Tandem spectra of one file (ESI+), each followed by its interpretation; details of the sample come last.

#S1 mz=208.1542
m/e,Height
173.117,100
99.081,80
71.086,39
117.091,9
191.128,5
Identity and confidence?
[M+NH4]+ of C9H18O4; best candidate, uncertain: [(2R)-2,3-dihydroxypropyl] hexanoate, CCCCCC(=O)OCC(O)CO. Likely class: Glycerolipids. Retention time: 688 s.
Structure candidates for C9H18O4 [M+NH4]+, most likely first: [(2R)-2,3-dihydroxypropyl] hexanoate, CCCCCC(=O)OCC(O)CO (53%) | something else (47%)
Assigned peaks: m/z 71.086 C5H11+ | m/z 99.081 C6H11O+ | m/z 117.091 C6H13O2+ | m/z 173.117 C9H17O3+ | m/z 191.128 C9H19O4+

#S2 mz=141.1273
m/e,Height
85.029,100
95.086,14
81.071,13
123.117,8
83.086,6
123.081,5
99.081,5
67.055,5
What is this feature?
C9H17O+; most likely C9H16O as [M+H]+. No structure assigned. Some main peaks are unassigned, so the spectrum may be mixed. Retention time: 688 s.

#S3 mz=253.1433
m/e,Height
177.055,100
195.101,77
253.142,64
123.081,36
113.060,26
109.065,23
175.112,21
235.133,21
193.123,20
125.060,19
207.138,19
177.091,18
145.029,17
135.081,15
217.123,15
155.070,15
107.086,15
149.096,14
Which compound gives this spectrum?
Losses from the precursor: H2O to 235.133, 2 H2O to 217.123, CH2O2 to 207.138, C2H4O2 to 193.123. By mass alone: 113.060 C6H9O2+, 109.065 C7H9O+, 107.086 C8H11+. Formula: undetermined. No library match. Retention time: 688 s.

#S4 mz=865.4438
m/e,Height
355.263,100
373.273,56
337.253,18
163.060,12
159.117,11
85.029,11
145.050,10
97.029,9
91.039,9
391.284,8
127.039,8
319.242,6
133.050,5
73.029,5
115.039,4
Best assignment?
By mass alone: 159.117 C12H15+, 97.029 C5H5O2+, 91.039 C3H7O3+, 85.029 C4H5O2+. Formula: undetermined. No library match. Retention time: 689 s.

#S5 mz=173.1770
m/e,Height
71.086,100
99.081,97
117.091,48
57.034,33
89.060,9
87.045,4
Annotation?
Formula: undetermined. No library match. Retention time: 689 s.

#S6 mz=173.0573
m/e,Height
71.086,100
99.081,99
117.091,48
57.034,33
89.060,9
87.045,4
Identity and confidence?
Ion formula C9H10NaO2+; adduct and structure open. This ion alone may not settle the call. Some main peaks are unassigned, so the spectrum may be mixed. Retention time: 690 s.

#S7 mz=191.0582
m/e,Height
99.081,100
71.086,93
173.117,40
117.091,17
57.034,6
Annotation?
By mass alone: 99.081 C6H11O+, 71.086 C5H11+, 57.034 C3H5O+. Formula: undetermined. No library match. Retention time: 690 s.

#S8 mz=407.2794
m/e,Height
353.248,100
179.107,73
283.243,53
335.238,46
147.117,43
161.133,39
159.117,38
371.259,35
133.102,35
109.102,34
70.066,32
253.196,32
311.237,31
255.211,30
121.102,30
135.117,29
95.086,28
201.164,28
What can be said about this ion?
Losses from the precursor: 2 H2O to 371.259, 3 H2O to 353.248. By mass alone: 161.133 C12H17+, 159.117 C12H15+, 147.117 C11H15+, 135.117 C10H15+, 133.102 C10H13+, 121.102 C9H13+, 109.102 C8H13+, 95.086 C7H11+, 70.066 C4H8N+. Formula: undetermined. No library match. Retention time: 690 s.

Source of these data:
Sample origin: Mus musculus
Mass spectrometer: Q-Exactive
Preparation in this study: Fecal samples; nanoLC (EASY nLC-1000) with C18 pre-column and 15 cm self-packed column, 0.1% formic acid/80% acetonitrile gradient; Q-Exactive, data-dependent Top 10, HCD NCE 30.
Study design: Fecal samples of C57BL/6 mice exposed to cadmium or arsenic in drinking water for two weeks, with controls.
Sample metadata: method: nanoLC Q-Exactive positive DDA; strain: C57BL/6; material: feces; medium: drinking water; time: 2 weeks exposure
Project: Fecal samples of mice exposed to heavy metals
